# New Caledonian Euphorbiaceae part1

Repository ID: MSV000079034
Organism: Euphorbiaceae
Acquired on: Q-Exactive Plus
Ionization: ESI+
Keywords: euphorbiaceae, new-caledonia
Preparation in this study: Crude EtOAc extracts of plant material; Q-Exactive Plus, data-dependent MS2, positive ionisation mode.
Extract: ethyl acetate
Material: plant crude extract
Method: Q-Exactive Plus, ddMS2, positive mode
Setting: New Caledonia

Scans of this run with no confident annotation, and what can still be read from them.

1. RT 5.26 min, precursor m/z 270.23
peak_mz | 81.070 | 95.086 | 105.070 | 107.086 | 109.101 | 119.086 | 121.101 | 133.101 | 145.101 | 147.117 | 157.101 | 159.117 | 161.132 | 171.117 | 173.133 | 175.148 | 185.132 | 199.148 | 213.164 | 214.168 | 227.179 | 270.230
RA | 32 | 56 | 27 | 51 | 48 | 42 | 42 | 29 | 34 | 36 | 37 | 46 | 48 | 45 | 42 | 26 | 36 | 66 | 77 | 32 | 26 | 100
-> No formula scored well. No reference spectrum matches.

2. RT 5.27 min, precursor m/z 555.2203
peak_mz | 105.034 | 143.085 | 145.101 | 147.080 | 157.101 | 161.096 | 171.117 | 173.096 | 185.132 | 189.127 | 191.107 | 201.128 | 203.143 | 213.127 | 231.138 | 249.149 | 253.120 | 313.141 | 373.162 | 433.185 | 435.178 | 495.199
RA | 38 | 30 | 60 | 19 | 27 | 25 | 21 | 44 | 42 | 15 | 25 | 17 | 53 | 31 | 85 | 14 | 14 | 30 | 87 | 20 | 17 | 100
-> By mass alone: 171.117 C13H15+, 157.101 C12H13+, 143.085 C11H11+. No formula scored well. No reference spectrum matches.

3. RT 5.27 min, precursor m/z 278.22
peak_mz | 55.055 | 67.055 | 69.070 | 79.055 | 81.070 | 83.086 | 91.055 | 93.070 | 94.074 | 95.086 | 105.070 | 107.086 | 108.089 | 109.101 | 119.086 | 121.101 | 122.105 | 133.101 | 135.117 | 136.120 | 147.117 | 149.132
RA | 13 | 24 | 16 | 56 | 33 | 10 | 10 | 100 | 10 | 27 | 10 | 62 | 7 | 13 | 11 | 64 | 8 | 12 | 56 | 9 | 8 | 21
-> Ion formula probably C18H29O2+. The selected precursor is its M+1 isotope peak. Confidence 0.88.

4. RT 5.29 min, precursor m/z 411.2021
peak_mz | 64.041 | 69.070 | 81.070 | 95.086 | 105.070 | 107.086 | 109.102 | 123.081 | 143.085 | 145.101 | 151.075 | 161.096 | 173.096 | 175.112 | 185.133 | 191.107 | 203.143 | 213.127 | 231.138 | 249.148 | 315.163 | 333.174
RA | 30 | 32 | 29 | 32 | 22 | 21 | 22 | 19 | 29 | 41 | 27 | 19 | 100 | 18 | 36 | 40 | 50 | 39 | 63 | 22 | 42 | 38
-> By mass alone: 143.085 C11H11+, 123.081 C8H11O+, 109.102 C8H13+, 107.086 C8H11+, 105.070 C8H9+, 95.086 C7H11+, 81.070 C6H9+, 69.070 C5H9+. No formula scored well. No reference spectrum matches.

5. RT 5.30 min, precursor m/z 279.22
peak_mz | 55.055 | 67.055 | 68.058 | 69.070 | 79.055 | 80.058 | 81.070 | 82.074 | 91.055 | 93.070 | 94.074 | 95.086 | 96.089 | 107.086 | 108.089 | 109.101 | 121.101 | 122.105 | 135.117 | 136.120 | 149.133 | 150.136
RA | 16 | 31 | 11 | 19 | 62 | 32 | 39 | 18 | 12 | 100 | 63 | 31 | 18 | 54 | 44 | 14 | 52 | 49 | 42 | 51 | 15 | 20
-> By mass alone: 79.055 C6H7+, 69.070 C5H9+, 67.055 C5H7+. No formula scored well. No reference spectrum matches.

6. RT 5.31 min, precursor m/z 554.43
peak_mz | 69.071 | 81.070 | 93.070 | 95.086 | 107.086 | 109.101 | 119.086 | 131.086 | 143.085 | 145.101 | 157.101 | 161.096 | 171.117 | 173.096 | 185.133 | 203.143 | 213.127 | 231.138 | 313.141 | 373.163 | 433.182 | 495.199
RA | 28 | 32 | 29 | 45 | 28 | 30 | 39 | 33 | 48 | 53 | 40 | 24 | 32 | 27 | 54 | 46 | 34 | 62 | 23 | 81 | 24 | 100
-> By mass alone: 171.117 C13H15+, 157.101 C12H13+, 143.085 C11H11+, 131.086 C10H11+, 119.086 C9H11+, 109.101 C8H13+, 107.086 C8H11+, 95.086 C7H11+, 93.070 C7H9+, 81.070 C6H9+, 69.071 C5H9+. No formula scored well. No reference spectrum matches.

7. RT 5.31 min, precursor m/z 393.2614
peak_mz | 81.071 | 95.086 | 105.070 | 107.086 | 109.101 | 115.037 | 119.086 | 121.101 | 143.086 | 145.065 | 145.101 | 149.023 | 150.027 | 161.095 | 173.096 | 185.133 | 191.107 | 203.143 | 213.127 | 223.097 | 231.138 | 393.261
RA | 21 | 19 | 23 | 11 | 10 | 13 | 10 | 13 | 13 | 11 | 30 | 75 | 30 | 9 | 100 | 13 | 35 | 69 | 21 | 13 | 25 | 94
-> By mass alone: 143.086 C11H11+, 119.086 C9H11+, 109.101 C8H13+, 107.086 C8H11+, 105.070 C8H9+, 81.071 C6H9+. No formula scored well. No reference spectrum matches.

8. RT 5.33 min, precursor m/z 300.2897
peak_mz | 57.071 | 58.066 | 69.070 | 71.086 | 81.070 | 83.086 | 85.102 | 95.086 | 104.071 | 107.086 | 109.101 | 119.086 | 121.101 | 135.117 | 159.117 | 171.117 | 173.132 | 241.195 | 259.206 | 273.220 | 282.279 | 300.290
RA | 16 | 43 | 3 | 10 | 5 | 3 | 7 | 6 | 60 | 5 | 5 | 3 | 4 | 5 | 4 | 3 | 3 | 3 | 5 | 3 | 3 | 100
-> By mass alone: 104.071 C4H10NO2+, 95.086 C7H11+, 85.102 C6H13+, 83.086 C6H11+, 81.070 C6H9+, 71.086 C5H11+. No formula scored well. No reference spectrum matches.

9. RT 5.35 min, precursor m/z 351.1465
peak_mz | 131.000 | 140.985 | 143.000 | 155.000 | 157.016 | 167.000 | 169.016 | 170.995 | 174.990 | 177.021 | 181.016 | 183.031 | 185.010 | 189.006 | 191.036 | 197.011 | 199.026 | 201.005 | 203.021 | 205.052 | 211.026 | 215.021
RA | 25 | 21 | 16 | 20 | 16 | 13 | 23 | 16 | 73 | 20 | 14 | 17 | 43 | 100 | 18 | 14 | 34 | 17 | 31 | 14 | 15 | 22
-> No formula scored well. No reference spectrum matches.

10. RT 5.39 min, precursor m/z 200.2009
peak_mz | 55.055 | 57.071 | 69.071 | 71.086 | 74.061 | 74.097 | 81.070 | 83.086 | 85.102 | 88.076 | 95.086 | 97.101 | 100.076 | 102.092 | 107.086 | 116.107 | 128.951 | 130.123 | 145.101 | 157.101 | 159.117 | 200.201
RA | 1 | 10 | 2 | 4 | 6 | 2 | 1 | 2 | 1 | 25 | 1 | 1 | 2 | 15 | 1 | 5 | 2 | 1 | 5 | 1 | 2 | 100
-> By mass alone: 116.107 C6H14NO+, 102.092 C5H12NO+, 100.076 C5H10NO+, 88.076 C4H10NO+, 83.086 C6H11+, 74.097 C4H12N+, 74.061 C3H8NO+, 71.086 C5H11+, 69.071 C5H9+. No formula scored well. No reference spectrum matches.

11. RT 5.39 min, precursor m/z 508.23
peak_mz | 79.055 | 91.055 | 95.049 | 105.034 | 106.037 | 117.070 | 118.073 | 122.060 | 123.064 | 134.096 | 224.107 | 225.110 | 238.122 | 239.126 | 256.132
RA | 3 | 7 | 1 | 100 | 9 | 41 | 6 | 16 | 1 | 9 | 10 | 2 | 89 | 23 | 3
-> Likely Asperphenamate, O=C(NC(COC(=O)C(Cc1ccccc1)NC(=O)c1ccccc1)Cc1ccccc1)c1ccccc1 (C32H30N2O4, [M+H]+). Class: Carboxylic acids and derivatives. The selected precursor is its M+1 isotope peak. Confidence 0.86.

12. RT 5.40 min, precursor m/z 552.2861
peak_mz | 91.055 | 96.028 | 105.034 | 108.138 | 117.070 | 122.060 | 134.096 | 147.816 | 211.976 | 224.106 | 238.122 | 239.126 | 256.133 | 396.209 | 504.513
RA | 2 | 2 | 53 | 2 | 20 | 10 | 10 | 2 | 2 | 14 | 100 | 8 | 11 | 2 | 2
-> By mass alone: 134.096 C9H12N+, 122.060 C7H8NO+, 117.070 C9H9+. No formula scored well. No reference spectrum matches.

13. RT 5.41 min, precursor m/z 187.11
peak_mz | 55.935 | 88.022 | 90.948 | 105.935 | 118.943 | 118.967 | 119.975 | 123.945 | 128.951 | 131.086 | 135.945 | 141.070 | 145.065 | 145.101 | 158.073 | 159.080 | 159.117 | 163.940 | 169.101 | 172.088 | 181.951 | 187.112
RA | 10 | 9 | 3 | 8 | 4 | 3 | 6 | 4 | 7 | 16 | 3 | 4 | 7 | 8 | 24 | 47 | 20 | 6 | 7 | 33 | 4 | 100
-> By mass alone: 169.101 C13H13+, 141.070 C11H9+, 131.086 C10H11+. No formula scored well. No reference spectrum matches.

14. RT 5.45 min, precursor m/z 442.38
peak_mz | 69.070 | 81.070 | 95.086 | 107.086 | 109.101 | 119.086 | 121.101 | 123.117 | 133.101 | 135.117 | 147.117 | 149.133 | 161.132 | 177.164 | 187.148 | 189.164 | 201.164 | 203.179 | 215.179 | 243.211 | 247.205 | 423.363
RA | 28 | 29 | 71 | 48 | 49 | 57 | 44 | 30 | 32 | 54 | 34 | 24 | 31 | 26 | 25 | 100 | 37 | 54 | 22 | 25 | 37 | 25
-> By mass alone: 161.132 C12H17+, 149.133 C11H17+, 119.086 C9H11+, 109.101 C8H13+, 107.086 C8H11+, 95.086 C7H11+, 81.070 C6H9+, 69.070 C5H9+. No formula scored well. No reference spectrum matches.

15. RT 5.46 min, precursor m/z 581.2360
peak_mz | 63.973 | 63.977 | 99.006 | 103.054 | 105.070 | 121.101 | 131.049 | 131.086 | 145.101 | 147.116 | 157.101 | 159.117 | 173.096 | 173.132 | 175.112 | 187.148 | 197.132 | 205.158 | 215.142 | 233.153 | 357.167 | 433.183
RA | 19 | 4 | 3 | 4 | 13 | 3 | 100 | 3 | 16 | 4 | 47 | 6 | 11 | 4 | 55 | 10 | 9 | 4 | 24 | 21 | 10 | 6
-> By mass alone: 157.101 C12H13+, 105.070 C8H9+. No formula scored well. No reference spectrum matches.

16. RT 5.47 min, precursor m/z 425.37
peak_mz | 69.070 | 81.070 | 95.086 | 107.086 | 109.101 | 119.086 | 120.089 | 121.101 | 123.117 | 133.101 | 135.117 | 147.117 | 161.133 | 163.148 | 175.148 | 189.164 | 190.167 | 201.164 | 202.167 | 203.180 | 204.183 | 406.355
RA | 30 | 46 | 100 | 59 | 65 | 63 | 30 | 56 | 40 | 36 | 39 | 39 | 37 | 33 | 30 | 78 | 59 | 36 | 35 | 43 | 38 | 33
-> By mass alone: 163.148 C12H19+, 161.133 C12H17+, 119.086 C9H11+, 109.101 C8H13+, 107.086 C8H11+, 95.086 C7H11+, 81.070 C6H9+, 69.070 C5H9+. No formula scored well. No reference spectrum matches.

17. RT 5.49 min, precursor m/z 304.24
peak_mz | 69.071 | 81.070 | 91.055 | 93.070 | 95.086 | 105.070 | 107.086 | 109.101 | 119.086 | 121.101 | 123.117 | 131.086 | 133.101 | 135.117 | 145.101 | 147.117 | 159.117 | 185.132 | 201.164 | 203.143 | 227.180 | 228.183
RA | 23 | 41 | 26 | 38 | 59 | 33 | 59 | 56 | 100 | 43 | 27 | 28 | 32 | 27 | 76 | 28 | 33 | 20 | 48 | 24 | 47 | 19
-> By mass alone: 131.086 C10H11+, 119.086 C9H11+, 109.101 C8H13+, 107.086 C8H11+, 105.070 C8H9+, 95.086 C7H11+, 93.070 C7H9+, 91.055 C7H7+, 81.070 C6H9+, 69.071 C5H9+. No formula scored well. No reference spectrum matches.

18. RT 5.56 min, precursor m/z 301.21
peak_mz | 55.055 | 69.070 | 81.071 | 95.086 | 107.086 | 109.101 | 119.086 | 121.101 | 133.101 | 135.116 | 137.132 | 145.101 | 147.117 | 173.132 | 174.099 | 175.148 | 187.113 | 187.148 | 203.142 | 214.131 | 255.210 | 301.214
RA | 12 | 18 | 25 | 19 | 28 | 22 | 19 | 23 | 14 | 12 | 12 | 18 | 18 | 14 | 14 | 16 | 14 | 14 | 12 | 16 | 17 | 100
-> By mass alone: 95.086 C7H11+, 69.070 C5H9+, 55.055 C4H7+. No formula scored well. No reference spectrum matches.

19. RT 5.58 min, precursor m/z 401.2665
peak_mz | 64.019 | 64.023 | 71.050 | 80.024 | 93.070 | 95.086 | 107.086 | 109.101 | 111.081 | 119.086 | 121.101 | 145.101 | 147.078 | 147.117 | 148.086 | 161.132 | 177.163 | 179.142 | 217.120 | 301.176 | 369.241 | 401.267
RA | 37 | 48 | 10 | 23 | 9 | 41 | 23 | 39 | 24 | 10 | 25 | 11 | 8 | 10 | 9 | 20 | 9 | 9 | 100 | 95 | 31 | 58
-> By mass alone: 161.132 C12H17+, 119.086 C9H11+, 111.081 C7H11O+, 109.101 C8H13+, 107.086 C8H11+, 95.086 C7H11+, 93.070 C7H9+. No formula scored well. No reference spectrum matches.

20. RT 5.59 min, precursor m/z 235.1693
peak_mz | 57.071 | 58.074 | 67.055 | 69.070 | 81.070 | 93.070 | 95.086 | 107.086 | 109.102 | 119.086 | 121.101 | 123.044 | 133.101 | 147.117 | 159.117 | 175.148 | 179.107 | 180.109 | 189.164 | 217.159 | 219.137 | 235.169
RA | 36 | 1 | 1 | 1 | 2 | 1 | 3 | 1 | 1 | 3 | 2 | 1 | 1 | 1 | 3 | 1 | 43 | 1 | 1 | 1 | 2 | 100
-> By mass alone: 119.086 C9H11+, 95.086 C7H11+, 81.070 C6H9+. No formula scored well. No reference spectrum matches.

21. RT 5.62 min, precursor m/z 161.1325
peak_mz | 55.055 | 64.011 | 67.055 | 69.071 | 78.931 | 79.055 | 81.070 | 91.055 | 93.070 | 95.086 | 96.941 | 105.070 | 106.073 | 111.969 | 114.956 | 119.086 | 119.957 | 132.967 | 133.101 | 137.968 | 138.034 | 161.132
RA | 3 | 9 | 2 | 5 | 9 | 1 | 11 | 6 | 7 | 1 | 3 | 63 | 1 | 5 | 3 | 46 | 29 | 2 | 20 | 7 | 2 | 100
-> By mass alone: 119.086 C9H11+, 105.070 C8H9+, 93.070 C7H9+, 91.055 C7H7+, 81.070 C6H9+, 69.071 C5H9+. No formula scored well. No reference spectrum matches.

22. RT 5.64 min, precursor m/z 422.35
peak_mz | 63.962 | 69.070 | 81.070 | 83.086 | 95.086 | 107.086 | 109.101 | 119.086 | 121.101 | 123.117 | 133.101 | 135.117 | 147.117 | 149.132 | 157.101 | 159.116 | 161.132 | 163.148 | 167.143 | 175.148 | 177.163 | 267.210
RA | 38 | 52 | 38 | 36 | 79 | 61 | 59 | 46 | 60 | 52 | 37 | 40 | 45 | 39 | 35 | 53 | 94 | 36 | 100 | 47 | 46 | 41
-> By mass alone: 167.143 C11H19O+, 163.148 C12H19+, 161.132 C12H17+, 157.101 C12H13+, 149.132 C11H17+, 119.086 C9H11+, 109.101 C8H13+, 107.086 C8H11+, 95.086 C7H11+, 83.086 C6H11+, 81.070 C6H9+, 69.070 C5H9+. No formula scored well. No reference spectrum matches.
